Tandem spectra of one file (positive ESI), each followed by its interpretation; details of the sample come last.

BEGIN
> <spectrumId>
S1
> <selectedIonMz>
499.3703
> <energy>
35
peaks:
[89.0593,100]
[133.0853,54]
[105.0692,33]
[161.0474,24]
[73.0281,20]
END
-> Unknown. Retention 2.0 min.

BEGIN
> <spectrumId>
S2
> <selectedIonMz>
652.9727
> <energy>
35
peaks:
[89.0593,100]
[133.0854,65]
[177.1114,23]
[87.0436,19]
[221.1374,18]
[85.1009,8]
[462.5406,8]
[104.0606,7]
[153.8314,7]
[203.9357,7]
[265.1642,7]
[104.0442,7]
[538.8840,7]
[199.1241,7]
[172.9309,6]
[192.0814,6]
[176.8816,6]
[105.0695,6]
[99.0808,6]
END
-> No annotation. Retention 2.0 min.

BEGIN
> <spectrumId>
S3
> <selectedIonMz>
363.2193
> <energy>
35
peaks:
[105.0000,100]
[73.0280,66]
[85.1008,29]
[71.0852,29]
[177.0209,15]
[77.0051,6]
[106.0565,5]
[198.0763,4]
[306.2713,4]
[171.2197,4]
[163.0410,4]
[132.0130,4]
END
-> Best ion formula, uncertain: C18H35O5S+. This scan alone may not settle the call. Retention 2.1 min.
Candidates for C18H34O5S [M+H]+, with the chance of each: 0.12 CCCCCCCCCCCCOC(=O)CCS(=O)CCC(=O)O (in silico); 0.88 not listed
Assigned peaks: 177.0209 = C6H9O4S+; 105.0000 = C3H5O2S+; 85.1008 = C6H13+; 77.0051 = C2H5OS+; 73.0280 = C3H5O2+; 71.0852 = C5H11+

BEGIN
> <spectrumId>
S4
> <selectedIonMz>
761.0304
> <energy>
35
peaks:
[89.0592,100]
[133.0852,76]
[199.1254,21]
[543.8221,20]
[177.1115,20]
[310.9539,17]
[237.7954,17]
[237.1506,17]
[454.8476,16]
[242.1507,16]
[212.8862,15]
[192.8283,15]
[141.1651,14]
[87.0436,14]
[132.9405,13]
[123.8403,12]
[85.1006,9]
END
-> Unknown. Retention 2.1 min.

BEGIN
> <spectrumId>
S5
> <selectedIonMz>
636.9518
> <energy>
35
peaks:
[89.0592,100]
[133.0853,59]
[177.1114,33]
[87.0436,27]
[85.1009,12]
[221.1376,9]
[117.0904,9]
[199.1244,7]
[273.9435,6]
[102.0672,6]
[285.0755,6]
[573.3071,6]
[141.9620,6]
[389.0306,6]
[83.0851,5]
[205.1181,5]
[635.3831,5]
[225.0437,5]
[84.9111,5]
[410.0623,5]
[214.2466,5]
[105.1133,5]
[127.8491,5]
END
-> Unknown. The spectrum may be mixed. Retention 2.0 min.

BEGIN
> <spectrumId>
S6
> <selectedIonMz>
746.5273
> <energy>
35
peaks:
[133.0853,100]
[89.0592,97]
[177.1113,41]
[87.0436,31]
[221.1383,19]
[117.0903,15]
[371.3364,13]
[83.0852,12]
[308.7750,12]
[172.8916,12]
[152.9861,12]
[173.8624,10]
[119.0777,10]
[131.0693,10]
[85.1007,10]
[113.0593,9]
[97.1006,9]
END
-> No annotation. Retention 2.1 min.

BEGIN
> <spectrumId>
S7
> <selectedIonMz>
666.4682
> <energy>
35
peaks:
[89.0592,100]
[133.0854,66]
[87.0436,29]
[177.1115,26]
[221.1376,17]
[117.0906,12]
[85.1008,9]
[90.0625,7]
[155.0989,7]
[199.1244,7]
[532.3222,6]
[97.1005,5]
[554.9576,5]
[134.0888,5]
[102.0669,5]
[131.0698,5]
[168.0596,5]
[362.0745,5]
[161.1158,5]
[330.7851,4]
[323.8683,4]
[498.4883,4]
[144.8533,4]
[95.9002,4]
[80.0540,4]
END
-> Unassigned. Retention 2.0 min.

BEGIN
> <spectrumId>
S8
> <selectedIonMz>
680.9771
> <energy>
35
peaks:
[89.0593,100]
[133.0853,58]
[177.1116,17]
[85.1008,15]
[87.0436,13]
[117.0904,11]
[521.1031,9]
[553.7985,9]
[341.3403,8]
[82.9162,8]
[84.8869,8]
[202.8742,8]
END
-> No confident match or formula. The spectrum may be mixed. Retention 2.0 min.

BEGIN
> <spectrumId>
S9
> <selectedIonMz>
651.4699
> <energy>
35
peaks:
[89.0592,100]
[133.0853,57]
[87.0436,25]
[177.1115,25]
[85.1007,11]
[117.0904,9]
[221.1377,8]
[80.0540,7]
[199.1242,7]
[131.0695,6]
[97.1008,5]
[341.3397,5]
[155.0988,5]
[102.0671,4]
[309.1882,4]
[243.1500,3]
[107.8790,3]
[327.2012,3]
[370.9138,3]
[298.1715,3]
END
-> No confident match or formula. Retention 2.0 min.

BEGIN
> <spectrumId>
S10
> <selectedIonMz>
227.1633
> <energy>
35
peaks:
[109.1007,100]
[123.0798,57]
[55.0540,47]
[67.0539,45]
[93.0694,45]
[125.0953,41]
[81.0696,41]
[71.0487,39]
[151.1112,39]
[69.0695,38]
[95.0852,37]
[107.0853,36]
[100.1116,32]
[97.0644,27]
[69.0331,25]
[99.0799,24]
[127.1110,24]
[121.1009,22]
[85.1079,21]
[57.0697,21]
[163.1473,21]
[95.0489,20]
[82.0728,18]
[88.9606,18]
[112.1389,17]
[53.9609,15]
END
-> C13H23O3+; most likely C13H22O3 as [M+H]+. No structure assigned. Retention 2.0 min.
Assigned peaks: 163.1473 = C12H19+ (loss of CH2O2 + H2O); 151.1112 = C10H15O+ (loss of C3H8O2); 127.1110 = C8H15O+; 125.0953 = C8H13O+; 123.0798 = C8H11O+; 121.1009 = C9H13+; 109.1007 = C8H13+; 107.0853 = C8H11+; 99.0799 = C6H11O+; 97.0644 = C6H9O+; 95.0852 = C7H11+; 95.0489 = C6H7O+; 93.0694 = C7H9+; 81.0696 = C6H9+; 71.0487 = C4H7O+; 69.0695 = C5H9+; 69.0331 = C4H5O+; 67.0539 = C5H7+; 57.0697 = C4H9+; 55.0540 = C4H7+

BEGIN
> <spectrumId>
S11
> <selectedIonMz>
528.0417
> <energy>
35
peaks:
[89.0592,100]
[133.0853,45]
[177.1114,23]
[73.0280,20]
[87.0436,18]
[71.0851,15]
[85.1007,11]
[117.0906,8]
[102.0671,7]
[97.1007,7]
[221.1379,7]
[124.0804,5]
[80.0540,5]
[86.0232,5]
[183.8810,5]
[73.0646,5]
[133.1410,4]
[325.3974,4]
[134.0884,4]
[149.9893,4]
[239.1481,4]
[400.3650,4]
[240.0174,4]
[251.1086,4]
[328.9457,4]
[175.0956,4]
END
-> Reads as multiply charged ion. Another ion of the same compound would help confirm this. The spectrum may be mixed. Retention 2.1 min.

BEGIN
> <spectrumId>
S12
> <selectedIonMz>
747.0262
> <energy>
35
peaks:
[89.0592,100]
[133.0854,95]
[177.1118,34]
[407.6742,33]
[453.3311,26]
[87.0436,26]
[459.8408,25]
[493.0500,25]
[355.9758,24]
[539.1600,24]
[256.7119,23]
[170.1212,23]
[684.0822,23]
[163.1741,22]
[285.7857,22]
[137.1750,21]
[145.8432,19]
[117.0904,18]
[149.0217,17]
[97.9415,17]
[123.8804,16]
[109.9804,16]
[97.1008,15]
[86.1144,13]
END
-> Unassigned. Retention 2.1 min.

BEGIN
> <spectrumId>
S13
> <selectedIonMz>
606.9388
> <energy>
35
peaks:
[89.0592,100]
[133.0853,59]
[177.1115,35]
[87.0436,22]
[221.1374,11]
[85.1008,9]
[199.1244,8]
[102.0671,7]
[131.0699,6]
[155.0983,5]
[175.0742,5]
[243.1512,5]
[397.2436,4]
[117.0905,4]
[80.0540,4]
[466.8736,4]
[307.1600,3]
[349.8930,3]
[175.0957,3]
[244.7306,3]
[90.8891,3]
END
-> No annotation. Retention 2.0 min.

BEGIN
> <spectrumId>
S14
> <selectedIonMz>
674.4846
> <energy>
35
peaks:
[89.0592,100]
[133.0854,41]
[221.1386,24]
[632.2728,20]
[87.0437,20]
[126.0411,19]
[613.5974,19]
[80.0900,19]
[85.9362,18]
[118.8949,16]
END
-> No confident match or formula. Retention 2.1 min.

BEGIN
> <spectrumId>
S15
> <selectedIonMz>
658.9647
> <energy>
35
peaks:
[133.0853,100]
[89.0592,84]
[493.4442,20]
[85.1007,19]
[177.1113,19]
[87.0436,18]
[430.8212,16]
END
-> Unassigned. The spectrum may be mixed. Retention 2.0 min.

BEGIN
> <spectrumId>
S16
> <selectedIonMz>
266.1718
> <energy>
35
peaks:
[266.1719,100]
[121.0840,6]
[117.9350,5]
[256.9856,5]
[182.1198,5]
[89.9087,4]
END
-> Composition C13H25NNaO3+; not identified further. Another ion of the same compound would help confirm this. Retention 2.1 min.

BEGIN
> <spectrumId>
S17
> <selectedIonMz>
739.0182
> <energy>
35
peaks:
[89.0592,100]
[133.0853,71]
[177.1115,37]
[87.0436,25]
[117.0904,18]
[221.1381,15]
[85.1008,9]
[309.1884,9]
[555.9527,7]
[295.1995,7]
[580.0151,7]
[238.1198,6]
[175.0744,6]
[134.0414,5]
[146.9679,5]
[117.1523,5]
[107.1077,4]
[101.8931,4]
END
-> Reads as multiply charged ion. Another ion of the same compound would help confirm this. Retention 2.0 min.

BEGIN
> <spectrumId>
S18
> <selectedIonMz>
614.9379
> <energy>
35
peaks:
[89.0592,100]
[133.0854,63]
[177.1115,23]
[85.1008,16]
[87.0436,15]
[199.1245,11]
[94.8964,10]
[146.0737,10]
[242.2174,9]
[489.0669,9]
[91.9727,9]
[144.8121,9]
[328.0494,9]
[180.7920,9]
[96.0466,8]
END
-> No annotation. The spectrum may be mixed. Retention 2.0 min.

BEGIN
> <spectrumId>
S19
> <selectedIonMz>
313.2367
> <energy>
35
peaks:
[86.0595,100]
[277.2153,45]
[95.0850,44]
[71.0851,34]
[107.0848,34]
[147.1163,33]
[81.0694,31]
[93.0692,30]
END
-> Composition C18H33O4+; not identified further. This scan alone may not settle the call. Retention 2.0 min.
Assigned peaks: 277.2153 = C18H29O2+ (loss of 2 H2O); 147.1163 = C11H15+; 107.0848 = C8H11+; 95.0850 = C7H11+; 93.0692 = C7H9+; 81.0694 = C6H9+; 71.0851 = C5H11+

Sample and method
Organism: Homo sapiens
Mass spectrometer: Obitrap ID-X Tribrid
Time: 790 days post-mortem
Clinical group: deceased body donor
Material: tibial bone
Decomposition stage: Skeletonised
Method: HILIC, positive ESI, metabolomics
Title: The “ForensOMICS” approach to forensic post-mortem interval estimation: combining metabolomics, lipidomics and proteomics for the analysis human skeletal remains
